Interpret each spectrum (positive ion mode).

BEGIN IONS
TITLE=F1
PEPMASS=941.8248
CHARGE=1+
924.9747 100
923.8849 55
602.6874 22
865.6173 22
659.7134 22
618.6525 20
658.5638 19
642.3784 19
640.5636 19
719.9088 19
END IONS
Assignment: Tentative composition C59H109N2O6+. Another ion of the same compound would help confirm this. Retention 27.7 min.

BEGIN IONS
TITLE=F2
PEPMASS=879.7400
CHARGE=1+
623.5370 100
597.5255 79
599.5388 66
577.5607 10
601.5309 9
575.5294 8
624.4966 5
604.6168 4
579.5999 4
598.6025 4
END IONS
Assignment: Likely formula C55H100O6 ([M+Na]+, ion C55H100NaO6+). Likely class: Glycerolipids. A better scan would help confirm this. Estimated probability 0.92. Retention 27.7 min.
Annotated peaks: 597.5255 C40H69O3+; 601.5309 C41H70NaO+

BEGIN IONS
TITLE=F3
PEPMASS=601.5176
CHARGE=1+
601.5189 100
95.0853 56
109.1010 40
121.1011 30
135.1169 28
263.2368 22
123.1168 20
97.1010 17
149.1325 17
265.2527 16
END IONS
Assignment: Tentative composition C39H69O4+. Estimated probability 0.85. Retention 27.7 min.
Annotated peaks: 95.0853 C7H11+; 97.1010 C7H13+; 109.1010 C8H13+; 121.1011 C9H13+; 123.1168 C9H15+; 135.1169 C10H15+; 149.1325 C11H17+; 263.2368 C18H31O+; 265.2527 C18H33O+; 601.5189 C39H69O4+ precursor

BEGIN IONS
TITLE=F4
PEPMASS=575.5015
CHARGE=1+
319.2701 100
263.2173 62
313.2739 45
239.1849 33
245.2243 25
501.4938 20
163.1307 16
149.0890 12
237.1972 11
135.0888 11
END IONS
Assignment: Tentative composition C37H67O4+. A better scan would help confirm this. Some main peaks are unassigned, so the spectrum may be mixed. Retention 27.7 min.

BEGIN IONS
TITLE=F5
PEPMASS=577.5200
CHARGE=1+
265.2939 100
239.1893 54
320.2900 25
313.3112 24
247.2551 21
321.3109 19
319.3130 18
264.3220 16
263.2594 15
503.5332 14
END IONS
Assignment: Ion formula C37H69O4+; adduct and structure open. A better scan would help confirm this. Retention 27.8 min.

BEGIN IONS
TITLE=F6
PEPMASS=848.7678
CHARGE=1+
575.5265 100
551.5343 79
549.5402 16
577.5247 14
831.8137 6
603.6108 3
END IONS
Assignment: Ion formula C53H102NO6+; adduct and structure open. A better scan would help confirm this. Retention 27.8 min.

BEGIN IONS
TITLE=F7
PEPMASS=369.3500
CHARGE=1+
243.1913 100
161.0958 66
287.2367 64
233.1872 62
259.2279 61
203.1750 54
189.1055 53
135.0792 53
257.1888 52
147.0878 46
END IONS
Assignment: Ion formula C27H45+; adduct and structure open. A better scan would help confirm this. Some main peaks are unassigned, so the spectrum may be mixed. Retention 27.8 min.

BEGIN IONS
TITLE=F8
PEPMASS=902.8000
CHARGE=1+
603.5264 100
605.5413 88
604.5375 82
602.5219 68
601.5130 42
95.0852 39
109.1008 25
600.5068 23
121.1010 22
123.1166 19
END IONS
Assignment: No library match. Formula: undetermined. By mass alone: 123.1166 C9H15+, 121.1010 C9H13+, 109.1008 C8H13+, 95.0852 C7H11+. Retention 27.8 min.

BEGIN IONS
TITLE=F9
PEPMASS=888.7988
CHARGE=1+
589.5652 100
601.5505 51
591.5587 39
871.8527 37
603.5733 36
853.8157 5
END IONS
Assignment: Tentative composition C56H106NO6+. Retention 27.9 min.

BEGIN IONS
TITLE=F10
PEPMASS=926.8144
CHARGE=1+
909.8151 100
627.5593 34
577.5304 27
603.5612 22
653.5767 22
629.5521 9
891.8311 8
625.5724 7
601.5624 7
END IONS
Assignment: Tentative composition C59H108NO6+. Estimated probability 0.82. Retention 27.9 min.
Annotated peaks: 627.5593 C41H73NO3+•; 629.5521 C41H73O4+; 653.5767 C43H75NO3+•; 909.8151 C59H107NO5+•

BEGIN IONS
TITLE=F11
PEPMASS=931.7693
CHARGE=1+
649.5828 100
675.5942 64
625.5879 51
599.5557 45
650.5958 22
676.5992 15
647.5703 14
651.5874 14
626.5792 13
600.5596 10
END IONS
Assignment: Ion formula C59H104NaO6+; adduct and structure open. Likely class: Glycerolipids. A better scan would help confirm this. Estimated probability 0.93. Retention 27.9 min.
Annotated peaks: 599.5557 C44H71+; 625.5879 C41H78NaO2+; 650.5958 C43H79NaO2+•; 675.5942 C43H79O5+

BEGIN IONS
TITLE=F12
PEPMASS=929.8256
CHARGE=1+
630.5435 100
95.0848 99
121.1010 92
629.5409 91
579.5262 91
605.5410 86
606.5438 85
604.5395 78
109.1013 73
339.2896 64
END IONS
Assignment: Tentative composition C58H109N2O6+. Another ion of the same compound would help confirm this. Retention 28.0 min.

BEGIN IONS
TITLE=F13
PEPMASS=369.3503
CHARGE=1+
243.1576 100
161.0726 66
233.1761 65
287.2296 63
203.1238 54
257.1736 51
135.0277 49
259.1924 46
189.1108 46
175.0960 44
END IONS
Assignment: Ion formula C27H45+; adduct and structure open. A better scan would help confirm this. Some main peaks are unassigned, so the spectrum may be mixed. Retention 28.0 min.

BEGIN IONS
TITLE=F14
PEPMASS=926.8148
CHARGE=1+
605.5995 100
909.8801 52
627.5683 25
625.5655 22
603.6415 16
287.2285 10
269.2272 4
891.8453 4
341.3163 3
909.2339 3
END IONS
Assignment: Tentative composition C59H108NO6+. Estimated probability 0.64. Retention 28.0 min.
Annotated peaks: 269.2272 C20H29+; 603.6415 C42H83O+; 605.5995 C44H77+; 627.5683 C42H75O3+

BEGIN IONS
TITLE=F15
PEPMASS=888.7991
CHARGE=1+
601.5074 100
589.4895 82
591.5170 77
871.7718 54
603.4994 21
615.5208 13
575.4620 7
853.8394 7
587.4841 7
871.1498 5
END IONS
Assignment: Tentative composition C56H106NO6+. Estimated probability 0.85. Retention 28.0 min.
Annotated peaks: 601.5074 C38H67NO4+•; 603.4994 C38H67O5+; 615.5208 C39H69NO4+•; 871.7718 C56H103O6+

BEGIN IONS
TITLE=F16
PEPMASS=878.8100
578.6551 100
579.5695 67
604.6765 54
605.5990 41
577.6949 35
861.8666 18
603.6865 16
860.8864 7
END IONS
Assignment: Tentative composition C55H106NO6+. The selected precursor is its M+2 isotope peak. Retention 28.1 min.

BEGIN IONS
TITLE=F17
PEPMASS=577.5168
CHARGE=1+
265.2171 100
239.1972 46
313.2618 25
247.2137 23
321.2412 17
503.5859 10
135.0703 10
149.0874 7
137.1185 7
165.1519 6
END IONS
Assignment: Tentative composition C37H69O4+. A better scan would help confirm this. Estimated probability 0.86. Retention 28.1 min.
Annotated peaks: 265.2171 C17H29O2+; 321.2412 C20H33O3+

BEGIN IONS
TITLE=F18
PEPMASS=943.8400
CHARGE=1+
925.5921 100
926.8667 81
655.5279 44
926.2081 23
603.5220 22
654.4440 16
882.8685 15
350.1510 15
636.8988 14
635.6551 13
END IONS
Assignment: Tentative composition C59H111N2O6+. Another ion of the same compound would help confirm this. Some main peaks are unassigned, so the spectrum may be mixed. Retention 28.1 min.

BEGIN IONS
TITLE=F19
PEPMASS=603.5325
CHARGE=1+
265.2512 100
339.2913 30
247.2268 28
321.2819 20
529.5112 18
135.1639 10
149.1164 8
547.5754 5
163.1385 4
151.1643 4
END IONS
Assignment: Ion formula C39H71O4+; adduct and structure open. A better scan would help confirm this. Retention 28.1 min.

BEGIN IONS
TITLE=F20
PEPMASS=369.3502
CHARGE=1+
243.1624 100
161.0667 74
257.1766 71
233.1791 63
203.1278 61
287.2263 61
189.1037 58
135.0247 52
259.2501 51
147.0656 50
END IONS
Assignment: Ion formula C27H45+; adduct and structure open. A better scan would help confirm this. Some main peaks are unassigned, so the spectrum may be mixed. Retention 28.1 min.

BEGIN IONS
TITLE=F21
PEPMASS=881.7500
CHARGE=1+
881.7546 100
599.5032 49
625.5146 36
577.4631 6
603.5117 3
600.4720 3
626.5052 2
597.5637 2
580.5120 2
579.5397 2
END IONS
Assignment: Likely formula C55H102O6 ([M+Na]+, ion C55H102NaO6+). Likely class: Glycerolipids. A better scan would help confirm this. Estimated probability 0.91. Retention 28.2 min.
Annotated peaks: 625.5146 C39H70NaO4+; 881.7546 C55H102NaO6+ precursor

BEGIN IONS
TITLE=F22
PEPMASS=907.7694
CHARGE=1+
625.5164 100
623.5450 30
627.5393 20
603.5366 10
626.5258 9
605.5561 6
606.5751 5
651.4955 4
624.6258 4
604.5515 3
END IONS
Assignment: Tentative composition C57H104NaO6+. Retention 28.2 min.
Annotated peaks: 603.5366 C39H71O4+

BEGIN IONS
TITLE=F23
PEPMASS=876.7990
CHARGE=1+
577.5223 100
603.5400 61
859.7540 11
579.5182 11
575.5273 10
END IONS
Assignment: Ion formula C55H106NO6+; adduct and structure open. A better scan would help confirm this. Retention 28.2 min.

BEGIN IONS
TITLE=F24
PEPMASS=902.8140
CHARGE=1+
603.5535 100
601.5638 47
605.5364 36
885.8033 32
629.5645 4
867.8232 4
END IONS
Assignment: Ion formula C57H108NO6+; adduct and structure open. Likely class: Glycerolipids. A better scan would help confirm this. Estimated probability 0.98. Retention 28.2 min.
Annotated peaks: 603.5535 C36H75O6+; 605.5364 C38H71NO4+•

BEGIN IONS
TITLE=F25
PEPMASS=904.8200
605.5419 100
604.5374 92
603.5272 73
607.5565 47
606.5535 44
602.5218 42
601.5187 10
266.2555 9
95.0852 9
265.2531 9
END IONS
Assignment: Ion formula C57H108NO6+; adduct and structure open. The selected precursor is its M+2 isotope peak. Retention 28.2 min.

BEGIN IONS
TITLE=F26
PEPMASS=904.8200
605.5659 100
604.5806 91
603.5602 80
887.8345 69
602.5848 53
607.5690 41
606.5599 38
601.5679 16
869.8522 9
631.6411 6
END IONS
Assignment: Tentative composition C57H108NO6+. Likely class: Glycerolipids. The selected precursor is its M+2 isotope peak. Estimated probability 0.87. Retention 28.2 min.

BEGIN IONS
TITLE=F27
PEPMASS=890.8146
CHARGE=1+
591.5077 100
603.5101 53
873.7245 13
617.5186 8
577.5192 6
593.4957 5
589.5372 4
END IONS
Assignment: Ion formula C56H108NO6+; adduct and structure open. Some main peaks are unassigned, so the spectrum may be mixed. Retention 28.3 min.

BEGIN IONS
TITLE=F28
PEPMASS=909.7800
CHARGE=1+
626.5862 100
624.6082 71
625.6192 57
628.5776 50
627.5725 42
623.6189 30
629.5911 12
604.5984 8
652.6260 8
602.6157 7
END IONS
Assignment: Tentative composition C57H104NaO6+. Retention 28.3 min.

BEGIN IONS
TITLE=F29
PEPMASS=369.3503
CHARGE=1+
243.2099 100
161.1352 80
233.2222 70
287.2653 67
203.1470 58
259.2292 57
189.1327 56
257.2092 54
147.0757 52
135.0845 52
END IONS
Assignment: Tentative composition C27H45+. Some main peaks are unassigned, so the spectrum may be mixed. Retention 28.3 min.

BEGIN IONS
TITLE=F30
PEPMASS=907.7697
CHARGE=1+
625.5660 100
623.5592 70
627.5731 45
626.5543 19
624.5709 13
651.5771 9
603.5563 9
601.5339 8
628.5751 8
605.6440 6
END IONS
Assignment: Ion formula C57H104NaO6+; adduct and structure open. Likely class: Glycerolipids. A better scan would help confirm this. Estimated probability 0.96. Retention 28.3 min.
Annotated peaks: 601.5339 C41H70NaO+; 603.5563 C36H75O6+; 627.5731 C42H75O3+

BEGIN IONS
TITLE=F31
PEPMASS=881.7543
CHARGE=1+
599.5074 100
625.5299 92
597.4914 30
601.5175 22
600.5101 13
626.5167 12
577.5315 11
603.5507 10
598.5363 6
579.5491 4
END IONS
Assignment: Ion formula C55H102NaO6+; adduct and structure open. A better scan would help confirm this. Retention 28.3 min.

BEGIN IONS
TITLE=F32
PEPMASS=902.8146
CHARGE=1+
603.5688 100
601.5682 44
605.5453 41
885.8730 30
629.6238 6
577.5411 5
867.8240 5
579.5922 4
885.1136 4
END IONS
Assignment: Ion formula C57H108NO6+; adduct and structure open. A better scan would help confirm this. Retention 28.4 min.

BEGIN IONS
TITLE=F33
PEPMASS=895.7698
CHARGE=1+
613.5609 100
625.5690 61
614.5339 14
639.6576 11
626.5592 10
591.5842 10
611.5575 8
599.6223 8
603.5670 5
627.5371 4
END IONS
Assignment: Ion formula C56H104NaO6+; adduct and structure open. A better scan would help confirm this. Retention 28.4 min.

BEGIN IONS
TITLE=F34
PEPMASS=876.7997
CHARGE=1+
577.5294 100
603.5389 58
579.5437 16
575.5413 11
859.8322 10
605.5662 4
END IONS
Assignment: Tentative composition C55H106NO6+. A better scan would help confirm this. Retention 28.4 min.

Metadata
Organism or sample type: Homo sapiens
Acquired on: LTQ Velos ETD
Clinical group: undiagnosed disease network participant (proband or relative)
Method: LC-MS/MS lipidomics positive mode
Material: blood plasma
Dataset: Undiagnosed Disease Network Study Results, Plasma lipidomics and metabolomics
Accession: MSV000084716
